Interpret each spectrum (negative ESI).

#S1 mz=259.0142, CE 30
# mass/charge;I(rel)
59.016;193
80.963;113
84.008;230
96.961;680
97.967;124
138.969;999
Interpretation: Ion C6H11O9S-, likely [M-H]- of C6H12O9S; structure open. This scan alone may not settle the call. Confidence 0.91. tR 3.3 min.
Annotated peaks: m/z 96.961 HO4S- loss of C6H10O5 | m/z 138.969 C2H3O5S- loss of C4H8O4
Ranked candidates for C6H12O9S [M-H]-: galactose 6-sulfate, O=S(=O)(O)OCC1OC(O)C(O)C(O)C1O 0.32 | glucose 6-sulfate, O=CC(O)C(O)C(O)C(O)COS(=O)(=O)O 0.09 | 4-(Hydrogen sulfate)-galactopyranose, O=S(=O)(O)OC1C(CO)OC(O)C(O)C1O 0.05 | O=CC(OS(=O)(=O)O)C(O)C(O)C(O)CO 0.04 | O=S(=O)(O)OC1C(O)OC(C(O)CO)C1O 0.04 | none of these 0.46

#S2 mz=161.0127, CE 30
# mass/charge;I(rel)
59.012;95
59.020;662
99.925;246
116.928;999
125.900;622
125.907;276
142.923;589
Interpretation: Likely inorganic or metal-containing ion. Confidence 0.80. The spectrum may be mixed. tR 3.3 min.

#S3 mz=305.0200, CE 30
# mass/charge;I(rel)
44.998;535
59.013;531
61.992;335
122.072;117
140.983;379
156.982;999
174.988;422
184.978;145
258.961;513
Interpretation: Best ion formula, uncertain: C7H13O11S-. Another ion of the same compound would help confirm this. Confidence 0.79. tR 3.3 min.
Annotated peaks: m/z 44.998 CHO2- | m/z 59.013 C2H3O2- | m/z 156.982 C2H5O6S- loss of C5H8O5 | m/z 174.988 C5H3O7- loss of C2H10O4S

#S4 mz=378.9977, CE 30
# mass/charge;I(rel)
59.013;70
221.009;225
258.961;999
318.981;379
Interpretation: Likely inorganic or metal-containing ion. This scan alone may not settle the call. Confidence 0.78. tR 3.4 min.

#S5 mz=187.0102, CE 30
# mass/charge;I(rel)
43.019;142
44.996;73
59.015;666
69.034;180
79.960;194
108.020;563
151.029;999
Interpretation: By mass alone: 59.015 C2H3O2-. tR 3.4 min.

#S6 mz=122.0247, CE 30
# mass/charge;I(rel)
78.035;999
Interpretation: Ion C6H4NO2-, likely [M-H]- of C6H5NO2; structure open. This scan alone may not settle the call. Confidence 0.92. tR 3.4 min.
Annotated peaks: m/z 78.035 C5H4N- loss of CO2
Ranked candidates for C6H5NO2 [M-H]-: nicotinic acid, O=C(O)c1cccnc1 0.47 | Isonicotinic acid, O=C(O)c1ccncc1 0.06 | 2-hydroxyazepin-4-one, O=c1cccnc(O)c1 0.06 | none of these 0.41

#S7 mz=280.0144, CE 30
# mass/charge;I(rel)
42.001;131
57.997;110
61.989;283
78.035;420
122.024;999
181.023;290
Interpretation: By mass alone: 78.035 C5H4N-. tR 3.4 min.

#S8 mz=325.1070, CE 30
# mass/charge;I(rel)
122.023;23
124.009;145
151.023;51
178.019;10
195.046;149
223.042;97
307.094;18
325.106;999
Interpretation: [M-H]- of C11H22N2O7S, probably CC(C)(CO)C(O)C(=O)NCCC(=O)NCCS(=O)(=O)O. Confidence 0.77. tR 3.4 min.
Annotated peaks: m/z 124.009 C2H6NO3S- taurine | m/z 151.023 C8H7OS- loss of C3H14N2O6 | m/z 178.019 C5H8NO4S- loss of C6H13NO3 | m/z 195.046 C5H11N2O4S- loss of C6H10O3 | m/z 325.106 precursor
Ranked candidates for C11H22N2O7S [M-H]-: CC(C)(CO)C(O)C(=O)NCCC(=O)NCCS(=O)(=O)O 0.77 | none of these 0.23

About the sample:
Instrument: ABI Sciex 6600 TripleTOF
Preparation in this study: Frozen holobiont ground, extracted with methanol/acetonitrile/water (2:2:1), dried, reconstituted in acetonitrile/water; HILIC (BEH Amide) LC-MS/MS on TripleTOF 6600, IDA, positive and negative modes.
Run details: method: HILIC, negative mode; run type: pooled QC; material: Holobiont; sample source: holobiont; chromatography: HILIC; ACQUITY UPLC BEH Amide (100 x 2.1mm,1.7um)
Title: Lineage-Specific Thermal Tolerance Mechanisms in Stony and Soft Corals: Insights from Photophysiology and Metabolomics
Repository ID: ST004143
